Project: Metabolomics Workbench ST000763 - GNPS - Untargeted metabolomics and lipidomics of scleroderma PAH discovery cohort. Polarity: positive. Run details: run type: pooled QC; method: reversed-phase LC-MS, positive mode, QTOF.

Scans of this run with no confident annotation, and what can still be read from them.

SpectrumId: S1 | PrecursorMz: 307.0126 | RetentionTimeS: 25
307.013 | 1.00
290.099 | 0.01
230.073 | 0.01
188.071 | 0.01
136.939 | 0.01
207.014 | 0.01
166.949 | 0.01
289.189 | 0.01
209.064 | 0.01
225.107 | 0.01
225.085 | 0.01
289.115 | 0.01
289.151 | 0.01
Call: Ion formula probably C15H9NaO4P+. A better scan would help confirm this.

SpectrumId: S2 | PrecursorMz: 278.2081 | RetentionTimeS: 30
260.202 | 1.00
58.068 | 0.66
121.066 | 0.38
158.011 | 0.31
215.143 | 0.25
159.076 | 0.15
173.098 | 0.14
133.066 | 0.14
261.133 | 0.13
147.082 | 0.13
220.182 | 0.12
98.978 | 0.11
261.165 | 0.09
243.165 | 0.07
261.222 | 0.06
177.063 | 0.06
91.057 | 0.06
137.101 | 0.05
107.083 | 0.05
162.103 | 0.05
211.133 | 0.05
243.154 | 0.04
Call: Formula: undetermined. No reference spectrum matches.

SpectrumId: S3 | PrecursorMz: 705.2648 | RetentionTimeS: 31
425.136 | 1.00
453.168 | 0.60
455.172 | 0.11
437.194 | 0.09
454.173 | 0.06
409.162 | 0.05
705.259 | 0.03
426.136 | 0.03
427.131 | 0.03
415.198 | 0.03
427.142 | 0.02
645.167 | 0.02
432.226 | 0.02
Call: Candidate ion formulas, none certain: C35H40F3N2O10+, score 0.81. If right, neutral C35H39F3N2O10, [M+H]+. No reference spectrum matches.

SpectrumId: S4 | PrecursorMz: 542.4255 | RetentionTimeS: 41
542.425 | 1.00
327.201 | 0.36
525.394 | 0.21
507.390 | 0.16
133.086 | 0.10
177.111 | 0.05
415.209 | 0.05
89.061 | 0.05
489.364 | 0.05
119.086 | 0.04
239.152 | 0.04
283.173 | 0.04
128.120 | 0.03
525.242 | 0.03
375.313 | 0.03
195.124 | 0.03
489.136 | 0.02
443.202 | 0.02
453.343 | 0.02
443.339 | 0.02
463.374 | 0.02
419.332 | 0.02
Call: Mass differences fit H2O + NH3 to 507.390. By mass alone: 119.086 C9H11+, 89.061 C4H9O2+. Formula: undetermined. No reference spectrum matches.

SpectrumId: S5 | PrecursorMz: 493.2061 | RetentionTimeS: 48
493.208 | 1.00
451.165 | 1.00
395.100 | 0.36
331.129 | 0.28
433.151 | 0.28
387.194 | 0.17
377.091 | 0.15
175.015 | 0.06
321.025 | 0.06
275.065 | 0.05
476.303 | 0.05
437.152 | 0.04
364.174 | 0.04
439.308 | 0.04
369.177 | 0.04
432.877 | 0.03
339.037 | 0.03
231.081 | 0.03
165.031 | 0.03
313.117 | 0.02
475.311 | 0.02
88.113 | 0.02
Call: Candidate ion formulas, none certain: C26H29N4O6+, score 0.15. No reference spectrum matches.

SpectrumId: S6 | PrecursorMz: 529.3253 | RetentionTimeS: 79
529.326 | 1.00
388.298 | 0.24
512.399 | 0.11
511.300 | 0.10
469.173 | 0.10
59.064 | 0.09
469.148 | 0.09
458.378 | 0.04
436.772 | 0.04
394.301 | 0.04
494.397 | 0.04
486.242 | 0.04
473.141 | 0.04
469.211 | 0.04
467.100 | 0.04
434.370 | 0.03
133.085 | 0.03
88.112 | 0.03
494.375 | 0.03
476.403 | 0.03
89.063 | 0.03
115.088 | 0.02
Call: Ion formula probably C30H45N2O6+. Another ion of the same compound would help confirm this.

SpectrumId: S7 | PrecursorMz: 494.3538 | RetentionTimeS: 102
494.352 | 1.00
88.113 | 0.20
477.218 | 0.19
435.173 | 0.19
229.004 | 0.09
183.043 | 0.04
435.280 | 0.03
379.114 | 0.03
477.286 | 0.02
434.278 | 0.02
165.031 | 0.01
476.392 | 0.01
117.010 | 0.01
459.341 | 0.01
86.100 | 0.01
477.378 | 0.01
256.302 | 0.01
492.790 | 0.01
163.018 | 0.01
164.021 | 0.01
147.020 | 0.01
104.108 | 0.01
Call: Mass differences fit C3H9N to 435.280. By mass alone: 88.113 C5H14N+. Formula: undetermined. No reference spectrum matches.

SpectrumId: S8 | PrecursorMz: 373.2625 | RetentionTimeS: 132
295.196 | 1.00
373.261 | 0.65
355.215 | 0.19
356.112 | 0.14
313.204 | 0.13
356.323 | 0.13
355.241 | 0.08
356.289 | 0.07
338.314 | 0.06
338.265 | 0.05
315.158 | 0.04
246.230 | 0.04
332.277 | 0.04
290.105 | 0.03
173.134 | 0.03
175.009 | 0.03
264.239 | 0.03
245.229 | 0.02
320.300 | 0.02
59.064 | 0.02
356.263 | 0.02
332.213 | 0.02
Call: Candidate ion formulas, none certain: C18H37N4O2S+, score 0.20. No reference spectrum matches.

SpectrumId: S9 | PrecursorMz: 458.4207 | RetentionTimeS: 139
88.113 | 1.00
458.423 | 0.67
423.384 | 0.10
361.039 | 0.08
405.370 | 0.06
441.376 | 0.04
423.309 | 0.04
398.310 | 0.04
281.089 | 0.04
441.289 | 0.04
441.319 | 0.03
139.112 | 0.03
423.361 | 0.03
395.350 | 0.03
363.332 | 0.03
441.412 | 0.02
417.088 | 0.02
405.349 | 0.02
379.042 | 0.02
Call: Mass differences fit H2O + NH3 to 423.384. By mass alone: 88.113 C5H14N+. Candidate ion formulas, none certain: C27H56NO4+, score 0.41. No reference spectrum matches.

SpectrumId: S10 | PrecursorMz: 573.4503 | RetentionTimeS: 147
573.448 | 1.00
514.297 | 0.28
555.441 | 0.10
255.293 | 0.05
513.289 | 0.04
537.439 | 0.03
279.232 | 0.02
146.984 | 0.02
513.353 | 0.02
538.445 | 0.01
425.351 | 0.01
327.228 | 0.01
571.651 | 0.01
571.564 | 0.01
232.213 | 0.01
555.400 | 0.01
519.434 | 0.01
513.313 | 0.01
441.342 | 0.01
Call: Ion formula probably C36H61O5+.

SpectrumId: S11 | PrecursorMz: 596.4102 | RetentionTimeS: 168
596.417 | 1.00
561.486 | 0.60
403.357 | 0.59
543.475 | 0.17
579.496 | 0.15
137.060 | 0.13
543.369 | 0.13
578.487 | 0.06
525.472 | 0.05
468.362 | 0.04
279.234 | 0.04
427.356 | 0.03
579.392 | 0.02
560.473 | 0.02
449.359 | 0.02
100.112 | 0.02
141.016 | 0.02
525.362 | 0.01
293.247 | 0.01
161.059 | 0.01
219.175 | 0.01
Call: Likely formula C33H54O8 ([M+NH4]+, ion C33H58NO8+).

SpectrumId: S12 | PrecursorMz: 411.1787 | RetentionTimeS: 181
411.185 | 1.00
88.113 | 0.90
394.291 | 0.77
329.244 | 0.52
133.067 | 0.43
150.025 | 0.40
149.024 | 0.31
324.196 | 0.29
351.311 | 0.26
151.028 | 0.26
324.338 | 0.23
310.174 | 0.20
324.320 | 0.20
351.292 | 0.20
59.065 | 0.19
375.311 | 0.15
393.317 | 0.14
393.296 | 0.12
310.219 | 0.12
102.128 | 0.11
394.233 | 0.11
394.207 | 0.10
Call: By mass alone: 102.128 C6H16N+, 88.113 C5H14N+. Formula: undetermined. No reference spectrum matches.

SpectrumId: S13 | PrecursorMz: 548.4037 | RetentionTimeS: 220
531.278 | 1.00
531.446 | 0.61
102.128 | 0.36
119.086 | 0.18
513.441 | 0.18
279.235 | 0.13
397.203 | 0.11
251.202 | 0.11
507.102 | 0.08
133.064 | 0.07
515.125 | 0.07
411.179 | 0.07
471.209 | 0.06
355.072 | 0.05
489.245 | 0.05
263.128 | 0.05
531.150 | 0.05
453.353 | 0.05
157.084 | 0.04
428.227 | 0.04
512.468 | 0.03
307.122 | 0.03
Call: By mass alone: 119.086 C9H11+, 102.128 C6H16N+. Formula: undetermined. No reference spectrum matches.

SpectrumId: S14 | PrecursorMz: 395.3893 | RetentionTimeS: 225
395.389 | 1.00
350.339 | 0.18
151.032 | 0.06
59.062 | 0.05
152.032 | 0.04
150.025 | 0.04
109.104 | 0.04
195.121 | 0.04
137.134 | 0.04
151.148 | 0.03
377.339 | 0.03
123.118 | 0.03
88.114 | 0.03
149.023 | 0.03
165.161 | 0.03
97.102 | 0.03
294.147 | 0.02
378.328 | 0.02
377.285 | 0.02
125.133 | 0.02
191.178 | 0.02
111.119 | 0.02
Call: Ion formula C26H51O2+; adduct and structure open. A better scan would help confirm this.

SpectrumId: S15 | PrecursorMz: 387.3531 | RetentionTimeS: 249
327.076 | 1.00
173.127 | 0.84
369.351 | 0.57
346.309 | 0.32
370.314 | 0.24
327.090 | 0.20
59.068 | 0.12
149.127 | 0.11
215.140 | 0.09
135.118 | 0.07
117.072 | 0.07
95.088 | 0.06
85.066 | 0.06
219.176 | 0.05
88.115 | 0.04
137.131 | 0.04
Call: By mass alone: 135.118 C10H15+, 85.066 C5H9O+. Formula: undetermined. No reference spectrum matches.

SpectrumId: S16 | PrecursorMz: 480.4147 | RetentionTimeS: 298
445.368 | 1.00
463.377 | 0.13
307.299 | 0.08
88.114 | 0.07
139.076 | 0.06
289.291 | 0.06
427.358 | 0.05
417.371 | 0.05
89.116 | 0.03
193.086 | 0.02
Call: Candidate ion formulas, none certain: C28H54N3O3+, score 0.33. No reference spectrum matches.

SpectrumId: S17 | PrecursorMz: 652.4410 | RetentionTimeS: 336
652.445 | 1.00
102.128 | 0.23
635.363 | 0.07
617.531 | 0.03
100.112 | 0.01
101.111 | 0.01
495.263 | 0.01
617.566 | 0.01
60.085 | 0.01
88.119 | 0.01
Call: By mass alone: 102.128 C6H16N+, 100.112 C6H14N+. Formula: undetermined. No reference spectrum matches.

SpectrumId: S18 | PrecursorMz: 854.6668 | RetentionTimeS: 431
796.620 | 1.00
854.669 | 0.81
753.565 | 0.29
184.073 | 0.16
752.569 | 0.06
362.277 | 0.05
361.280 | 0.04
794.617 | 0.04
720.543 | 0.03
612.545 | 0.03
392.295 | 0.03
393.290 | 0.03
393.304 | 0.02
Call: Ion formula probably C47H94NNaO8P+. Another ion of the same compound would help confirm this.

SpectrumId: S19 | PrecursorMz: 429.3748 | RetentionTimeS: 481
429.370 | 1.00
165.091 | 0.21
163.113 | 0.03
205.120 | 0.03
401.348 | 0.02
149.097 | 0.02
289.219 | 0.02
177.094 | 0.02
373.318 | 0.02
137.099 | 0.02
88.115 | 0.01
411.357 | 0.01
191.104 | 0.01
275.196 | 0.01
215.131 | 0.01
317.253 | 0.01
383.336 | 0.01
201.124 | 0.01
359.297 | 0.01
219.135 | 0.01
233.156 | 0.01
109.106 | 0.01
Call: By mass alone: 163.113 C11H15O+, 149.097 C10H13O+. Candidate ion formulas, none certain: C29H49O2+, score 0.35. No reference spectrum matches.

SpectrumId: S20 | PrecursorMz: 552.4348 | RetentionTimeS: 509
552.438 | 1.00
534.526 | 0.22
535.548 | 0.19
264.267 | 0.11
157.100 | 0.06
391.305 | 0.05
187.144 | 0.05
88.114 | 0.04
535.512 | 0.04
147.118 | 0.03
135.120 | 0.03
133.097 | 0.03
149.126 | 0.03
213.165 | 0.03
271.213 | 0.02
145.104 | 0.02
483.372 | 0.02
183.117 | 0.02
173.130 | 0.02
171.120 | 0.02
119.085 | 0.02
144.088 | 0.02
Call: By mass alone: 147.118 C11H15+, 133.097 C5H13N2O2+. Formula: undetermined. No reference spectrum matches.

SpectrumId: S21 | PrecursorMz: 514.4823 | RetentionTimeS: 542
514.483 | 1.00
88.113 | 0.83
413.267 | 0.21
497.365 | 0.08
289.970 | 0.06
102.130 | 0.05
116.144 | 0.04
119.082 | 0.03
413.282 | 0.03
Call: By mass alone: 88.113 C5H14N+. Candidate ion formulas, none certain: C31H64NO4+, score 0.57. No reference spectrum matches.

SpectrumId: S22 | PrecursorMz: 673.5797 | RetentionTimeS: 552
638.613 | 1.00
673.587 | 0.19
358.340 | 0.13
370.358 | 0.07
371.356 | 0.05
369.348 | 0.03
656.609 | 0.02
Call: Ion formula probably C47H75O2+. The selected precursor is its M+2 isotope peak.
